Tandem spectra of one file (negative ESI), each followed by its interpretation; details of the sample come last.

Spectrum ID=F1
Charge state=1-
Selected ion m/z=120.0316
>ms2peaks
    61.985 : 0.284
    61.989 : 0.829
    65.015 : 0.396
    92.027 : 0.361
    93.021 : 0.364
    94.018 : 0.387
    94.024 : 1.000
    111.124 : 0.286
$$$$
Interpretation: Best ion formula, uncertain: C4H2N5-. Some main peaks are unassigned, so the spectrum may be mixed. It comes off at 9.3 min. Collision energy 40.

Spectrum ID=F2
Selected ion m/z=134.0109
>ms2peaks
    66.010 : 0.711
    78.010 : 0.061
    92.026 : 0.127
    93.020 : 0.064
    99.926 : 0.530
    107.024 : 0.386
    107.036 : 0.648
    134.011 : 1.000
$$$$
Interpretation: Formula: undetermined. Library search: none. The spectrum may be mixed. It comes off at 9.3 min. Collision energy 40.

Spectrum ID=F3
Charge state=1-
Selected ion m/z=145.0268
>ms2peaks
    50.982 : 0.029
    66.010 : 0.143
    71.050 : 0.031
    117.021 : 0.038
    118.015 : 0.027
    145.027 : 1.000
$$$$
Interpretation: Likely formula C5H2N6 ([M-H]-, ion C5HN6-). It comes off at 9.4 min. Collision energy 40.

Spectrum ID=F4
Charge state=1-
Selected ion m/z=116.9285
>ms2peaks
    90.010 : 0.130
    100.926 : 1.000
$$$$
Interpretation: Likely inorganic or metal-containing ion. This scan alone may not settle the call. It comes off at 9.3 min. Collision energy 40.

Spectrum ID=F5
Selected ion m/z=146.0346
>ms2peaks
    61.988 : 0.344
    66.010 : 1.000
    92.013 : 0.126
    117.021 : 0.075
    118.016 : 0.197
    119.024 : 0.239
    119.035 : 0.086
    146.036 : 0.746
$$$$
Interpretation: Best ion formula, uncertain: C7H4N3O-. It comes off at 9.3 min. Collision energy 40.

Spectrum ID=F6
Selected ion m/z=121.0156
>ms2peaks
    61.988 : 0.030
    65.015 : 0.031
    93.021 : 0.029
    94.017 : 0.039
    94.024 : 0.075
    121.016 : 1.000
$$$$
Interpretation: Best ion formula, uncertain: C4HN4O-. It comes off at 9.3 min. Collision energy 40.

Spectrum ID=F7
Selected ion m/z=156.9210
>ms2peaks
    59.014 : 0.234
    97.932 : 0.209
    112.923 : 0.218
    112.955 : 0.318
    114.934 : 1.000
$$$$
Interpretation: Likely inorganic or metal-containing ion. The spectrum may be mixed. It comes off at 9.4 min. Collision energy 40.

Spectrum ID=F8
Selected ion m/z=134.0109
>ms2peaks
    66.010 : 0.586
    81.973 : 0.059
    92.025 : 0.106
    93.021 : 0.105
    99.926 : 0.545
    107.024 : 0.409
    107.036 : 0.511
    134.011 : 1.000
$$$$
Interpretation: Formula: undetermined. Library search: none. The spectrum may be mixed. It comes off at 9.4 min. Collision energy 40.

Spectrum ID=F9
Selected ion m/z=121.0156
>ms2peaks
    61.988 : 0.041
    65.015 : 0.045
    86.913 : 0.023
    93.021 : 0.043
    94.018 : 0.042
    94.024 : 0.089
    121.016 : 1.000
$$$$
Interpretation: Best ion formula, uncertain: C4HN4O-. It comes off at 9.4 min. Collision energy 40.

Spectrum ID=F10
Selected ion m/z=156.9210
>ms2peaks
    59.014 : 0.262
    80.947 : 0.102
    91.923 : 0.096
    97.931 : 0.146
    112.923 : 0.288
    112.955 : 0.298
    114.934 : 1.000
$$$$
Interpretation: Likely inorganic or metal-containing ion. The spectrum may be mixed. It comes off at 9.3 min. Collision energy 40.

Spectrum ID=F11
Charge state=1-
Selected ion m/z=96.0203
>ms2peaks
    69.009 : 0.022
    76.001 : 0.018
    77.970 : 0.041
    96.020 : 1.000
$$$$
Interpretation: Best ion formula, uncertain: C3H2N3O-. It comes off at 9.4 min. Collision energy 40.

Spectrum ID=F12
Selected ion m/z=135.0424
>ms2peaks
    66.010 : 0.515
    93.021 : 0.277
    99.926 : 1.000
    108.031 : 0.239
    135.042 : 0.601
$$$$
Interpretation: Likely formula C4H4N6 ([M-H]-, ion C4H3N6-). The spectrum may be mixed. It comes off at 9.4 min. Collision energy 40.
Possible structures for C4H4N6 [M-H]- (probability): [1,2,4]triazolo[1,5-a][1,3,5]triazin-7-amine, Nc1ncnc2ncnn12 (0.05); 4,6-diamino-1,3,5-triazine-2-carbonitrile, N#Cc1nc(N)nc(N)n1 (0.05); N=c1nc2nc[nH]nc-2[nH]1 (in silico) (0.03); none of these (0.87)

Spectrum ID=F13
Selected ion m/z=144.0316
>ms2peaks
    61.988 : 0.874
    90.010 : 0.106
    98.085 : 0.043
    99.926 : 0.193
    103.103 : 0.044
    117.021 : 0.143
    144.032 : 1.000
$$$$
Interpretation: Best ion formula, uncertain: C6H2N5-. It comes off at 9.3 min. Collision energy 40.

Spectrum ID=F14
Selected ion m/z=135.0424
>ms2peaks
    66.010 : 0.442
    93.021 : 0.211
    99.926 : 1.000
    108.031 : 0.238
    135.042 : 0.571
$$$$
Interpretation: Likely formula C4H4N6 ([M-H]-, ion C4H3N6-). The spectrum may be mixed. It comes off at 9.3 min. Collision energy 40.

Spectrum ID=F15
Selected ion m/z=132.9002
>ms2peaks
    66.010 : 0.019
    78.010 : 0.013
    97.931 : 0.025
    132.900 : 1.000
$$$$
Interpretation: Likely inorganic or metal-containing ion. This scan alone may not settle the call. It comes off at 9.3 min. Collision energy 40.

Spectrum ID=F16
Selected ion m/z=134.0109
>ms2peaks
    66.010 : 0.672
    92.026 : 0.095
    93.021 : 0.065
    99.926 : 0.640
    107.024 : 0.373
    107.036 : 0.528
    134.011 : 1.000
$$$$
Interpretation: Formula: undetermined. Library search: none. The spectrum may be mixed. It comes off at 9.2 min. Collision energy 40.

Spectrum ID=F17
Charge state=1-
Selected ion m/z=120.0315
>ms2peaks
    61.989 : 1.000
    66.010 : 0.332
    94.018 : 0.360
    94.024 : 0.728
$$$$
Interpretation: Best ion formula, uncertain: C4H2N5-. This scan alone may not settle the call. Some main peaks are unassigned, so the spectrum may be mixed. It comes off at 9.4 min. Collision energy 40.

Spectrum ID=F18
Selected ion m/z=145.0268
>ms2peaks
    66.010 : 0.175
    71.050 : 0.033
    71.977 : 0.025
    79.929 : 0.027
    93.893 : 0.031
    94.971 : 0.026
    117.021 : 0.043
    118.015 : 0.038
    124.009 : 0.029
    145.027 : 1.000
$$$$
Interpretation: Precursor loses HCN to 118.015. Formula: undetermined. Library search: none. It comes off at 9.3 min. Collision energy 40.

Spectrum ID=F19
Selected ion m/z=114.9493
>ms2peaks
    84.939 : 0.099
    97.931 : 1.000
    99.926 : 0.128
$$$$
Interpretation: Likely inorganic or metal-containing ion. The spectrum may be mixed. It comes off at 9.2 min. Collision energy 40.

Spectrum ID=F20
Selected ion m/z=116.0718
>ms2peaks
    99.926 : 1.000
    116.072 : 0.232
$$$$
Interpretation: Best ion formula, uncertain: C5H10NO2-. This scan alone may not settle the call. Some main peaks are unassigned, so the spectrum may be mixed. The spectrum may be mixed. It comes off at 9.3 min. Collision energy 30.

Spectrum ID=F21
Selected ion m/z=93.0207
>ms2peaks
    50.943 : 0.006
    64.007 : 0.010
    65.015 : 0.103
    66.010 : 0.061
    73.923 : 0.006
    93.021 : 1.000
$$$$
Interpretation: Likely formula C3H2N4 ([M-H]-, ion C3HN4-). It comes off at 9.3 min. Collision energy 40.

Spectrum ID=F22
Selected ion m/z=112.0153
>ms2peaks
    68.002 : 0.175 C2N2O-•
    68.996 : 0.140
    112.015 : 1.000 C3H2N3O2- precursor
$$$$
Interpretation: Likely formula C3H3N3O2 ([M-H]-, ion C3H2N3O2-). The spectrum may be mixed. It comes off at 9.3 min. Collision energy 40.

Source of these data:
Acquired on: Thermo Orbitrap Exploris 120
Run type: pooled QC
Sample: chromatography: HILIC; Atlantis Premier BEH Z-HILIC Column (2.1 × 100 mm, 1.7 μm); material: Colon
Study: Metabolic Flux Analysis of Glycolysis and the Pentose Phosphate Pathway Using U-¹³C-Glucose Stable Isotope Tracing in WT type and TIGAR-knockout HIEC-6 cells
